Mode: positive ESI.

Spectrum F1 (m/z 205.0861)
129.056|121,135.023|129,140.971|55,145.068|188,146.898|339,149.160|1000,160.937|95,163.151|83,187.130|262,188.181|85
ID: Best ion formula, uncertain: C12H13O3+. A better scan would help confirm this. Some main peaks are unassigned, so the spectrum may be mixed. RT = 94 s

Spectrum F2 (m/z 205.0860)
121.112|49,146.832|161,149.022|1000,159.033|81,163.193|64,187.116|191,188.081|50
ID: Best ion formula, uncertain: C12H13O3+. A better scan would help confirm this. RT = 119 s

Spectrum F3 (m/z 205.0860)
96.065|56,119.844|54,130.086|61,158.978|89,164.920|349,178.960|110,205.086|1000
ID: Best ion formula, uncertain: C12H13O3+. A better scan would help confirm this. RT = 117 s

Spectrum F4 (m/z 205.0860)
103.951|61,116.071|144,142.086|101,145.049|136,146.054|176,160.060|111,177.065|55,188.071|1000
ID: Low-mass fragments fit 142.086 C7H12NO2+. RT = 142 s

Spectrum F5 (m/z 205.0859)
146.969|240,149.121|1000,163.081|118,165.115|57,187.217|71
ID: Best ion formula, uncertain: C12H13O3+. A better scan would help confirm this. Some main peaks are unassigned, so the spectrum may be mixed. RT = 81 s

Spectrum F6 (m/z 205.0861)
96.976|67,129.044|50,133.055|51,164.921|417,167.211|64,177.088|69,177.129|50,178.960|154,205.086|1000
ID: Likely inorganic or metal-containing ion. RT = 92 s

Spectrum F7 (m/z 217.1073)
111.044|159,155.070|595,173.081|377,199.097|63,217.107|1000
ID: Precursor loses H2O to 199.097. Ranked ion formulas (unconfirmed): C10H17O5+ (score 0.84, explains 97%). If right, neutral C10H16O5, [M+H]+. Assuming C10H17O5+: assigned ions: 199.097 C10H15O4+, 173.081 C8H13O4+, 155.070 C8H11O3+, 111.044 C6H7O2+. RT = 173 s

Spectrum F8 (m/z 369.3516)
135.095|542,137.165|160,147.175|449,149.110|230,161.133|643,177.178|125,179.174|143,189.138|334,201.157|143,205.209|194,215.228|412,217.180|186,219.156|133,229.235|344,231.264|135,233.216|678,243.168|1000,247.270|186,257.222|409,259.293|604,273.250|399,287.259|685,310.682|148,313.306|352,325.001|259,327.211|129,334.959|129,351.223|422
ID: Composition C27H45+; not identified further. A better scan would help confirm this. Some main peaks are unassigned, so the spectrum may be mixed. RT = 128 s

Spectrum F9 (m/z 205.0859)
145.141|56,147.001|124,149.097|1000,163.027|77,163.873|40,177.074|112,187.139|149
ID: Best ion formula, uncertain: C12H13O3+. A better scan would help confirm this. RT = 106 s.
Fragment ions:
m/z 149.097 C10H13O+

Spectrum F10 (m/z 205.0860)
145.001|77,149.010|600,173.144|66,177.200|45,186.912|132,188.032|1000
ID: Best ion formula, uncertain: C12H13O3+. A better scan would help confirm this. Some main peaks are unassigned, so the spectrum may be mixed. RT = 143 s

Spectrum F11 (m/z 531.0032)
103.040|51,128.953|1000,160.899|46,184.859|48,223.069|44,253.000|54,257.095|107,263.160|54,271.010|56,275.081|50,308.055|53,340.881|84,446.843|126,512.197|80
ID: Likely inorganic or metal-containing ion. A better scan would help confirm this. RT = 164 s

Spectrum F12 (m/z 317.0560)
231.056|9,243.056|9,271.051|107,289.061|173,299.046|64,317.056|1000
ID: Precursor loses H2O to 299.046, CO to 289.061, CH2O2 to 271.051. Ranked ion formulas (unconfirmed): C17H14ClO4+ (score 0.29, explains 94%). RT = 131 s

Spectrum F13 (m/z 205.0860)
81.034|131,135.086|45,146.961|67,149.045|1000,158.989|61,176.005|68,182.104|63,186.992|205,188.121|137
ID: Best ion formula, uncertain: C12H13O3+. A better scan would help confirm this. Some main peaks are unassigned, so the spectrum may be mixed. RT = 179 s

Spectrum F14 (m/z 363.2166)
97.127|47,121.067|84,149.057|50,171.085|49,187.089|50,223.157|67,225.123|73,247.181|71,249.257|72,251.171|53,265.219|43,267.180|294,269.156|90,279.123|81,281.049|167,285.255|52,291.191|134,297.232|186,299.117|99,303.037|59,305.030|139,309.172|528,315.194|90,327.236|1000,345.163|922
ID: Composition C21H31O5+; not identified further. A better scan would help confirm this. Some main peaks are unassigned, so the spectrum may be mixed. RT = 181 s

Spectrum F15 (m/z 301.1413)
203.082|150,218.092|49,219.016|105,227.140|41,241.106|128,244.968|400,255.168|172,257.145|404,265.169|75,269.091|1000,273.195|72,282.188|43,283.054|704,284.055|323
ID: Best ion formula, uncertain: C16H22NaO4+. Another ion of the same compound would help confirm this. RT = 154 s

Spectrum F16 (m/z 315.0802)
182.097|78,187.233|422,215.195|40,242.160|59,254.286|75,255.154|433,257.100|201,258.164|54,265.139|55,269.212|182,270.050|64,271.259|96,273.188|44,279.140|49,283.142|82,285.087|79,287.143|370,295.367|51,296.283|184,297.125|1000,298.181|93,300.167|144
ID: Best ion formula, uncertain: C10H16N2NaO8+. Another ion of the same compound would help confirm this. Some main peaks are unassigned, so the spectrum may be mixed. RT = 134 s

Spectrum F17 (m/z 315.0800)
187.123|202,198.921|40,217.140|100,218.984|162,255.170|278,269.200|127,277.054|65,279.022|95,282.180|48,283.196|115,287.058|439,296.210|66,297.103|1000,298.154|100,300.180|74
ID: Best ion formula, uncertain: C10H16N2NaO8+. Another ion of the same compound would help confirm this. Some main peaks are unassigned, so the spectrum may be mixed. RT = 145 s

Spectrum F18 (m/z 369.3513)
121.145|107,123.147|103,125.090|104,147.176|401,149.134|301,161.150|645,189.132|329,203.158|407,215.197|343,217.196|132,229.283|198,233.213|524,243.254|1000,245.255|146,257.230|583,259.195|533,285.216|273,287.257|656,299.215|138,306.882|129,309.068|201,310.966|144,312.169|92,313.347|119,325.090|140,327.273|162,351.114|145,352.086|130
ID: Composition C27H45+; not identified further. A better scan would help confirm this. Some main peaks are unassigned, so the spectrum may be mixed. RT = 90 s

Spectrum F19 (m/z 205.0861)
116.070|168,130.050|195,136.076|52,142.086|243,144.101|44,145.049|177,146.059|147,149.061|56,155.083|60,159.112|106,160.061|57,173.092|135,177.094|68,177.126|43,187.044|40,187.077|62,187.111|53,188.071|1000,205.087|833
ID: Best ion formula, uncertain: C12H13O3+. A better scan would help confirm this. RT = 137 s

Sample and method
Organism: Homo sapiens
Preparation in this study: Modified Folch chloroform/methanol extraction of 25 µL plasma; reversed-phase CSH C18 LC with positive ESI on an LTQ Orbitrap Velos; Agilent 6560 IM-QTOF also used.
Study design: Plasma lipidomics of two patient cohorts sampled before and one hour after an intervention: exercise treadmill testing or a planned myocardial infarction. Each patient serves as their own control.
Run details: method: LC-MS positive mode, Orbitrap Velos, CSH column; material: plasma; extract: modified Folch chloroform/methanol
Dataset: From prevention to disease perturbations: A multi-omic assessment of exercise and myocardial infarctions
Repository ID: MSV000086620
